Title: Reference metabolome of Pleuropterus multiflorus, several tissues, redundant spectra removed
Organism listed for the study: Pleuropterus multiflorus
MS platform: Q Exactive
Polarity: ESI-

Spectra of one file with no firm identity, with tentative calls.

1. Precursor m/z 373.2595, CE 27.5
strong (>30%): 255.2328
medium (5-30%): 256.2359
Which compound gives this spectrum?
Ion C20H37O6-, likely [M-H]- of C20H38O6; structure open.
Fragment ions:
- m/z 255.2328 C16H31O2- loss of C4H6O4
Candidates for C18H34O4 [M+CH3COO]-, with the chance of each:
- Dibutyl sebacate, CCCCOC(=O)CCCCCCCCC(=O)OCCCC, p=10%
- none of these, p=90%

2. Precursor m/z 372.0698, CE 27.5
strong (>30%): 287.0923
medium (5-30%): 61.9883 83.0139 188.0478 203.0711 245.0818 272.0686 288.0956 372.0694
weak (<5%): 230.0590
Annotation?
Candidate ion formulas, none certain: C14H18N3O5S2-, score 0.60. Under C14H18N3O5S2-: fragment formulas: 272.0686 C13H10N3O4-, 203.0711 C12H11O3-, 188.0478 C9H6N3O2-, 83.0139 C4H3O2-.

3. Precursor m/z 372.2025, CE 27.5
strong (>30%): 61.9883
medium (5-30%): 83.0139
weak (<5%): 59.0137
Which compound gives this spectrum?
Candidate ion formulas, none certain: C18H30NO7-, score 0.85. Under C18H30NO7-: fragments: 83.0139 C4H3O2-, 59.0137 C2H3O2-.

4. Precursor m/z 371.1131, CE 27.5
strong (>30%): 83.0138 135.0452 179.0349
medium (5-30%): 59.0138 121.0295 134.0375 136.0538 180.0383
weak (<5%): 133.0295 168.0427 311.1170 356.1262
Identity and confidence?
Ion C20H19O7-, likely [M-H]- of C20H20O7; structure open.
Fragment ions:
- m/z 59.0138 C2H3O2-
- m/z 83.0138 C4H3O2-
- m/z 121.0295 C7H5O2-
- m/z 134.0375 C8H6O2-•
- m/z 135.0452 C8H7O2-
- m/z 179.0349 C9H7O4- loss of C11H12O3

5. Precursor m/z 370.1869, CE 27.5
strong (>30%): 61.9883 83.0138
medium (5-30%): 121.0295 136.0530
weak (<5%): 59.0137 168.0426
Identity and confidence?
Candidate ion formulas, none certain: C18H28NO7-, score 0.86. Under C18H28NO7-: fragment formulas: 121.0295 C7H5O2-, 83.0138 C4H3O2-, 59.0137 C2H3O2-.

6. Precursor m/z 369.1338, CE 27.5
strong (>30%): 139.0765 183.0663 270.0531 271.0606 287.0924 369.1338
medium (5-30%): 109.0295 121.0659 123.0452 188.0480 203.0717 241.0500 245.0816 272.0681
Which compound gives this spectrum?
Ion formula probably C21H21O6-.
Fragment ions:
- m/z 109.0295 C6H5O2-
- m/z 121.0659 C8H9O-
- m/z 123.0452 C7H7O2-
- m/z 139.0765 C8H11O2-
- m/z 183.0663 C9H11O4- loss of C12H10O2
- m/z 203.0717 C12H11O3- loss of C9H10O3
- m/z 245.0816 C14H13O4- loss of C7H8O2
- m/z 270.0531 C15H10O5-•
- m/z 271.0606 C15H11O5- loss of C6H10O
- m/z 287.0924 C16H15O5- loss of C5H6O
- m/z 369.1338 precursor

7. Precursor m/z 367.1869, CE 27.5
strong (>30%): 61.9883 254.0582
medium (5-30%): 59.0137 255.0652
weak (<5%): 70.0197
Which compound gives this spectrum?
Candidate ion formulas, none certain: C18H27N2O6-, score 0.25. Low-mass fragments fit 59.0137 C2H3O2-.

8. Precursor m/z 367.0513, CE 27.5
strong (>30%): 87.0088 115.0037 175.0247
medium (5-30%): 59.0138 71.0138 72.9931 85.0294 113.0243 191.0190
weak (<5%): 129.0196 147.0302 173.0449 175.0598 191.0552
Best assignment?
Low-mass fragments fit 115.0037 C4H3O4-, 113.0243 C5H5O3-, 87.0088 C3H3O3-, 85.0294 C4H5O2-, 72.9931 C2HO3-, 71.0138 C3H3O2-, 59.0138 C2H3O2-.
